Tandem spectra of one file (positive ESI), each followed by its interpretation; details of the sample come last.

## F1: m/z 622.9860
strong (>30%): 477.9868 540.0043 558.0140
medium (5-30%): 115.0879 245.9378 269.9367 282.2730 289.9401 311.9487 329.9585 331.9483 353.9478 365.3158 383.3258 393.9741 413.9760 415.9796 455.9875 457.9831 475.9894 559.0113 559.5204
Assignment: Fragments with one fitting formula: 115.0879 C5H11N2O+. Formula: undetermined. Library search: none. tR 735 s.

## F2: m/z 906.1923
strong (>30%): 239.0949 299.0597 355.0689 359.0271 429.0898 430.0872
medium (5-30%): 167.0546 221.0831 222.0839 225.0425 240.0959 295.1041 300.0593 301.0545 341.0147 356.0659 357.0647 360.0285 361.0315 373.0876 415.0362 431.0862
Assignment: Reads as siloxane background ion. Confidence 0.95. tR 771 s.

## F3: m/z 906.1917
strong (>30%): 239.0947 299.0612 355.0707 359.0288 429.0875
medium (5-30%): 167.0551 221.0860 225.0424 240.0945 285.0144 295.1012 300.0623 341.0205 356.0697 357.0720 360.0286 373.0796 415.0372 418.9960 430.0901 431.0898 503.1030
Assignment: Reads as siloxane background ion. Confidence 0.95. tR 773 s.

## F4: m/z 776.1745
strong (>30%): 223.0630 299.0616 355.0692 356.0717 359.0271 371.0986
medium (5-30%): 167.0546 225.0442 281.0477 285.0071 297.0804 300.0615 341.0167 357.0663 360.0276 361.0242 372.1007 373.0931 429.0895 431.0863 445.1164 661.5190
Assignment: Reads as siloxane background ion. Confidence 0.95. tR 804 s.

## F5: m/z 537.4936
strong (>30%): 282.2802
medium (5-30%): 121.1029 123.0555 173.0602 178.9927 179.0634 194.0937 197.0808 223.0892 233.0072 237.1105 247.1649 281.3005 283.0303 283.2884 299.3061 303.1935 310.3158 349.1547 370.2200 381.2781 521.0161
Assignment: Fragments with one fitting formula: 121.1029 C9H13+. Formula: undetermined. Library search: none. tR 815 s.

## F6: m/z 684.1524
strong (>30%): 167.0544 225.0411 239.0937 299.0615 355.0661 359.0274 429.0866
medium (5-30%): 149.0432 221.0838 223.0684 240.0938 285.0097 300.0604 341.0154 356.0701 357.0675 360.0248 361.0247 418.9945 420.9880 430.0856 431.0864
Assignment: Reads as siloxane background ion. Confidence 0.95. tR 820 s.

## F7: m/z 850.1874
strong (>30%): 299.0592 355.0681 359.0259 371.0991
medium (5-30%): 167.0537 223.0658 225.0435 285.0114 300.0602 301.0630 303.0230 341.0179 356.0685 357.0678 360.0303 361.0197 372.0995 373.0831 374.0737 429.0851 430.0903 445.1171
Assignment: Reads as siloxane background ion. Confidence 0.95. tR 843 s.

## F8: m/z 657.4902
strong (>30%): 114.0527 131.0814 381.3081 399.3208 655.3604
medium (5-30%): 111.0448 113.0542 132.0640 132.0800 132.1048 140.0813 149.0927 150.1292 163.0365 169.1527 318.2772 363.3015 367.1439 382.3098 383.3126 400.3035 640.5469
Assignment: Fragments with one fitting formula: 150.1292 C10H16N+, 132.0640 C5H10NO3+. Formula: undetermined. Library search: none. tR 1110 s.

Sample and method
Study organism: Colostethus panamansis
Instrument: maXis
Medium: R2A broth
Extract: ethyl acetate
Setting: dorsal skin
Study: 3D molecular cartography of the Panamanian rocket frog Colostethus panamansis (Dendrobatidae)
